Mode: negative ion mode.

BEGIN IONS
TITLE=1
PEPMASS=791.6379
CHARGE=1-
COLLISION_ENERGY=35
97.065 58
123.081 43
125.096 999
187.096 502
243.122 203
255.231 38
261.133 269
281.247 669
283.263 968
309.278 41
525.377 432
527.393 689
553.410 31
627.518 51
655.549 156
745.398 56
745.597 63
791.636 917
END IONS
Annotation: Ion C48H87O8-, likely [M-H]- of C48H88O8; structure open. (p = 0.98). Eluted at 9.1 min.
Peaks: m/z 97.065 C6H9O-; m/z 123.081 C8H11O-; m/z 125.096 C8H13O-; m/z 187.096 C9H15O4-; m/z 243.122 C12H19O5-; m/z 261.133 C12H21O6-; m/z 281.247 C18H33O2-; m/z 283.263 C18H35O2-; m/z 309.278 C20H37O2-; m/z 525.377 C30H53O7-; m/z 527.393 C30H55O7-; m/z 627.518 C37H71O7- (loss of C11H16O); m/z 655.549 C39H75O7- (loss of C9H12O); m/z 745.597 C46H81O7- (loss of C2H6O); m/z 791.636 C48H87O8- precursor

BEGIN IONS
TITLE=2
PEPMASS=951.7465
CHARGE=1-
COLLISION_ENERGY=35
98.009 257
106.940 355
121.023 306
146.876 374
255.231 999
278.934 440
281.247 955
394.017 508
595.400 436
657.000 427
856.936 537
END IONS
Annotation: Tentative composition C56H101O11-. What was isolated is the M+2 isotope of that ion. Eluted at 9.1 min.

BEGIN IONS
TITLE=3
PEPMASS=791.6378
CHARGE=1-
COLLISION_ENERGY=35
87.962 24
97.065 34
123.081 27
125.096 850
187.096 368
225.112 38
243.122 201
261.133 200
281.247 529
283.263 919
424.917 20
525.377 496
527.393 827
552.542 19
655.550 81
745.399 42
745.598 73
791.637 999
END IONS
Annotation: Ion C48H87O8-, likely [M-H]- of C48H88O8; structure open. Likely class: Glycerolipids. (p = 0.98). Eluted at 9.2 min.
Peaks: m/z 125.096 C8H13O-; m/z 187.096 C9H15O4-; m/z 225.112 C12H17O4-; m/z 243.122 C12H19O5-; m/z 261.133 C12H21O6-; m/z 281.247 C18H33O2-; m/z 283.263 C18H35O2-; m/z 525.377 C30H53O7-; m/z 527.393 C30H55O7-; m/z 655.550 C39H75O7- (loss of C9H12O); m/z 745.598 C46H81O7- (loss of C2H6O); m/z 791.637 C48H87O8- precursor

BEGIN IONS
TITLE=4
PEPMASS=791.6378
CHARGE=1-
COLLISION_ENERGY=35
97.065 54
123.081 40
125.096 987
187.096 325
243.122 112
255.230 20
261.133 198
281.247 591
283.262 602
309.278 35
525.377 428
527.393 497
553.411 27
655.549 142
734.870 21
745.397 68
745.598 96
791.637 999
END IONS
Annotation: Ion C48H87O8-, likely [M-H]- of C48H88O8; structure open. Likely class: Glycerolipids. (p = 0.98). Eluted at 9.1 min.
Peaks: m/z 97.065 C6H9O-; m/z 123.081 C8H11O-; m/z 125.096 C8H13O-; m/z 187.096 C9H15O4-; m/z 243.122 C12H19O5-; m/z 261.133 C12H21O6-; m/z 281.247 C18H33O2-; m/z 283.262 C18H35O2-; m/z 525.377 C30H53O7-; m/z 527.393 C30H55O7-; m/z 655.549 C39H75O7- (loss of C9H12O); m/z 745.598 C46H81O7- (loss of C2H6O); m/z 791.637 C48H87O8- precursor

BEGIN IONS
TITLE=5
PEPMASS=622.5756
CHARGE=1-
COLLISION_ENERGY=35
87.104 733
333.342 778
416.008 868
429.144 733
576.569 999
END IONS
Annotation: Tentative composition C39H76NO4-. (p = 0.72). Eluted at 9.3 min.
Peaks: m/z 576.569 C38H74NO2- (loss of CH2O2)

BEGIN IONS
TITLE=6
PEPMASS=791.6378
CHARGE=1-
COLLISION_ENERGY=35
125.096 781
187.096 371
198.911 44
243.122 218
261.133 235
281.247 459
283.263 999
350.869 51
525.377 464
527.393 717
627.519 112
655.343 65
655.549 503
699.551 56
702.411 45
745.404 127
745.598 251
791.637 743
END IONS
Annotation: Ion C48H87O8-, likely [M-H]- of C48H88O8; structure open. Likely class: Glycerolipids. (p = 0.98). Eluted at 9.2 min.
Peaks: m/z 125.096 C8H13O-; m/z 187.096 C9H15O4-; m/z 243.122 C12H19O5-; m/z 261.133 C12H21O6-; m/z 281.247 C18H33O2-; m/z 283.263 C18H35O2-; m/z 525.377 C30H53O7-; m/z 527.393 C30H55O7-; m/z 627.519 C37H71O7- (loss of C11H16O); m/z 655.549 C39H75O7- (loss of C9H12O); m/z 745.598 C46H81O7- (loss of C2H6O); m/z 791.637 C48H87O8- precursor

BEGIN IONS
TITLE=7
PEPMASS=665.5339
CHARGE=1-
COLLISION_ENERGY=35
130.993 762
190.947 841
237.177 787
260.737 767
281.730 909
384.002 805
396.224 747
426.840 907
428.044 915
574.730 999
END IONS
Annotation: Composition C38H72F3O5-; not identified further. This ion alone may not settle the call. Much of the strong signal is not assigned to this ion. Eluted at 9.2 min.

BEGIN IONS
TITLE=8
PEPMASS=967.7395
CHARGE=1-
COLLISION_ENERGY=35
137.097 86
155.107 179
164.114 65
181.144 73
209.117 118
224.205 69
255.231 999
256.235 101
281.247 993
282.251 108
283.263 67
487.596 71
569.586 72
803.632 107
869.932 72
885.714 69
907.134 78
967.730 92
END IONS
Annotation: Tentative composition C56H103O12-. This ion alone may not settle the call. (p = 0.55). Eluted at 9.2 min.
Peaks: m/z 137.097 C9H13O-; m/z 155.107 C9H15O2-; m/z 209.117 C12H17O3-; m/z 255.231 C16H31O2-; m/z 281.247 C18H33O2-; m/z 283.263 C18H35O2-; m/z 569.586 C37H77O3-; m/z 803.632 C49H87O8- (loss of C7H16O4); m/z 885.714 C55H97O8- (loss of CH6O4)

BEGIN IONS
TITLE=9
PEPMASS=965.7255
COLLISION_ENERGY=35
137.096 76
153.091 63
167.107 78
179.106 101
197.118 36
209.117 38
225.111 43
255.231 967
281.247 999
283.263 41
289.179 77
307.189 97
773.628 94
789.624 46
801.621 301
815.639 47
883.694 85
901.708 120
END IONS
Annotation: Tentative composition C56H101O12-. (p = 0.55). Eluted at 9.2 min.
Peaks: m/z 137.096 C9H13O-; m/z 153.091 C9H13O2-; m/z 167.107 C10H15O2-; m/z 179.106 C11H15O2-; m/z 225.111 C12H17O4-; m/z 255.231 C16H31O2-; m/z 281.247 C18H33O2-; m/z 283.263 C18H35O2-; m/z 289.179 C18H25O3-; m/z 307.189 C18H27O4-; m/z 773.628 C48H85O7- (loss of C8H16O5); m/z 789.624 C48H85O8- (loss of C8H16O4); m/z 801.621 C49H85O8- (loss of C7H16O4); m/z 815.639 C50H87O8- (loss of C6H14O4); m/z 883.694 C55H95O8- (loss of CH6O4); m/z 901.708 C55H97O9- (loss of CH2O2 + H2O)

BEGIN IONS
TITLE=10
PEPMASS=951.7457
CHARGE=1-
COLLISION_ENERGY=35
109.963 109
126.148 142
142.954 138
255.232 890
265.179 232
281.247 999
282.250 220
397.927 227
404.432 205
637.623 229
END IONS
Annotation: Tentative composition C56H101O11-. Eluted at 9.2 min.

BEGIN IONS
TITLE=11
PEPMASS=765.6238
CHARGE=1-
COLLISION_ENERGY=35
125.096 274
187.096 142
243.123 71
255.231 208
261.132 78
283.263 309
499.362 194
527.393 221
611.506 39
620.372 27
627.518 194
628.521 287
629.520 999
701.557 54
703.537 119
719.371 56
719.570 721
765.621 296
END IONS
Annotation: Tentative composition C46H85O8-. Eluted at 9.1 min.

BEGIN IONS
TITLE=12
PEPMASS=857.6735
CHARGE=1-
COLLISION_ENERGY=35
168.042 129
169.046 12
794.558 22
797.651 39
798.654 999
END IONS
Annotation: Likely the lipid SM 41:2;O2 (C46H91N2O6P, [M+CH3COO]-). (p = 0.72). Eluted at 9.1 min.
Peaks: m/z 168.042 C4H11NO4P-

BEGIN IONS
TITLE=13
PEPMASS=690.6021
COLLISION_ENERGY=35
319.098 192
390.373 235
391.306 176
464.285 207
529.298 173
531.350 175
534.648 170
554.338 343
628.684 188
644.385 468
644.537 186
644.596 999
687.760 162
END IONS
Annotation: Tentative composition C43H80NO5-. Much of the strong signal is not assigned to this ion. Eluted at 9.2 min.

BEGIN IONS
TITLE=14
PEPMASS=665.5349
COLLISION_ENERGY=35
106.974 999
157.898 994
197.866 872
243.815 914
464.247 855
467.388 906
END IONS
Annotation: Composition C38H72F3O5-; not identified further. This ion alone may not settle the call. Much of the strong signal is not assigned to this ion. Eluted at 9.1 min.

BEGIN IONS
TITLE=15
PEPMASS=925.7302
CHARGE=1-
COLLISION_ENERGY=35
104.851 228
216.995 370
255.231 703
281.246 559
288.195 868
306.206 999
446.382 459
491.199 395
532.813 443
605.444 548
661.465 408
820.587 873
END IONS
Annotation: Tentative composition C61H97O6-. A better scan would help confirm this. Eluted at 9.3 min.

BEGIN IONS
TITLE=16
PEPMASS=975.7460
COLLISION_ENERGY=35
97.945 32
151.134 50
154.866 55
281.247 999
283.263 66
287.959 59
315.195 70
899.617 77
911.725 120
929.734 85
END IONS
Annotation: Tentative composition C65H99O6-. Eluted at 9.2 min.
Peaks: m/z 281.247 C18H33O2-; m/z 283.263 C18H35O2-; m/z 315.195 C20H27O3-; m/z 911.725 C64H95O3- (loss of CH2O2 + H2O); m/z 929.734 C64H97O4- (loss of CH2O2)

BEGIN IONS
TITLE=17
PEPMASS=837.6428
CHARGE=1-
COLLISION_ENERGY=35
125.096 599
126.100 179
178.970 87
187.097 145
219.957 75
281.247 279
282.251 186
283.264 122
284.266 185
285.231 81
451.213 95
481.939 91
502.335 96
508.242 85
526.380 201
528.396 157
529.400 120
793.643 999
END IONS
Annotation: Composition C49H89O10-; not identified further. This ion alone may not settle the call. Eluted at 9.1 min.

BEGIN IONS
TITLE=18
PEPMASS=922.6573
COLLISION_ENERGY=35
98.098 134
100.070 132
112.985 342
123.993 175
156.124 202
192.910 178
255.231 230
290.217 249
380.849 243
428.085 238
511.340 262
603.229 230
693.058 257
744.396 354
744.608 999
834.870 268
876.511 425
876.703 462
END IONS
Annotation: Tentative composition C52H93NO10P-. A better scan would help confirm this. Much of the strong signal is not assigned to this ion. The spectrum may be mixed. Eluted at 9.2 min.

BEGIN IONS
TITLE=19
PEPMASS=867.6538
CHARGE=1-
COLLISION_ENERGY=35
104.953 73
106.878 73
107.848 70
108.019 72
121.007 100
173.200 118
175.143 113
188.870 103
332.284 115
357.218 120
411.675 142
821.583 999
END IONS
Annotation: Tentative composition C47H93N2NaO8P-. This ion alone may not settle the call. (p = 0.58). Eluted at 9.1 min.
Peaks: m/z 173.200 C10H25N2-; m/z 175.143 C8H19N2O2-

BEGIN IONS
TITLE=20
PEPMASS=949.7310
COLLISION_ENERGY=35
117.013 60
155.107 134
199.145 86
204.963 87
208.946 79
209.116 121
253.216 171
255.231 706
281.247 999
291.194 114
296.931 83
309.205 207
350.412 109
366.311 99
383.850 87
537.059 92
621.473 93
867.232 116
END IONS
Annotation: Tentative composition C56H101O11-. Eluted at 9.1 min.
Peaks: m/z 155.107 C9H15O2-; m/z 209.116 C12H17O3-; m/z 253.216 C16H29O2-; m/z 255.231 C16H31O2-; m/z 281.247 C18H33O2-; m/z 291.194 C18H27O3-; m/z 309.205 C18H29O4-; m/z 621.473 C37H65O7-

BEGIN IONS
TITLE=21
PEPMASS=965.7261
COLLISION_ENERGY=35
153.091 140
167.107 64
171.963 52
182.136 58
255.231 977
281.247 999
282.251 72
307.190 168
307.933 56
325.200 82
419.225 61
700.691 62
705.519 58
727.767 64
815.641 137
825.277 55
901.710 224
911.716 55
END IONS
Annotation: Tentative composition C56H101O12-. This ion alone may not settle the call. (p = 0.62). Eluted at 9.2 min.
Peaks: m/z 153.091 C9H13O2-; m/z 167.107 C10H15O2-; m/z 255.231 C16H31O2-; m/z 281.247 C18H33O2-; m/z 307.190 C18H27O4-; m/z 325.200 C18H29O5-; m/z 705.519 C38H73O11-; m/z 815.641 C50H87O8- (loss of C6H14O4); m/z 901.710 C55H97O9- (loss of CH2O2 + H2O); m/z 911.716 C53H99O11- (loss of C3H2O)

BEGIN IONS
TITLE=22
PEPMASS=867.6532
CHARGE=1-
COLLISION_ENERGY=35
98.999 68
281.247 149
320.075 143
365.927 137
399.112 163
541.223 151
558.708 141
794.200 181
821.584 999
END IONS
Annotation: Tentative composition C47H93N2NaO8P-. This ion alone may not settle the call. (p = 0.67). Eluted at 9.2 min.

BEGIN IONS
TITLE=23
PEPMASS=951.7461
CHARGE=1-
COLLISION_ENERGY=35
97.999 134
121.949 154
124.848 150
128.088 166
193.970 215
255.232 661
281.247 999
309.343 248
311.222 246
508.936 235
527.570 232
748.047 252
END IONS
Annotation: Tentative composition C56H101O11-. Eluted at 9.2 min.

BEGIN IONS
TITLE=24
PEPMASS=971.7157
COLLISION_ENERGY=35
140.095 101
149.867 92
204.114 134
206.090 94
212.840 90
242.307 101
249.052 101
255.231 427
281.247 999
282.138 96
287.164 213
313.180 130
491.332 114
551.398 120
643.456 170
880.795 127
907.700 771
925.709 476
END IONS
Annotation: Tentative composition C56H100NaO11-. This ion alone may not settle the call. (p = 0.87). Eluted at 9.2 min.
Peaks: m/z 255.231 C16H31O2-; m/z 551.398 C32H55O7-; m/z 907.700 C55H96NaO8- (loss of CH2O2 + H2O); m/z 925.709 C55H98NaO9- (loss of CH2O2)

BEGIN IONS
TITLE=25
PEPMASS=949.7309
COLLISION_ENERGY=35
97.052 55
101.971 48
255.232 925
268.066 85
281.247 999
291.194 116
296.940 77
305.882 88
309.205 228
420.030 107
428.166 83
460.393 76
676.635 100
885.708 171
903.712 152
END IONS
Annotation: Tentative composition C56H101O11-. Eluted at 9.3 min.
Peaks: m/z 255.232 C16H31O2-; m/z 281.247 C18H33O2-; m/z 291.194 C18H27O3-; m/z 309.205 C18H29O4-; m/z 885.708 C55H97O8- (loss of CH2O2 + H2O)

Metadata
Source: Homo sapiens
Instrument: Obitrap ID-X Tribrid
Material: tibial bone
Clinical group: deceased body donor
Method: HILIC, negative ESI, metabolomics
Time: 2-10 days (fresh, pre-placement)
Decomposition stage: Fresh
Dataset: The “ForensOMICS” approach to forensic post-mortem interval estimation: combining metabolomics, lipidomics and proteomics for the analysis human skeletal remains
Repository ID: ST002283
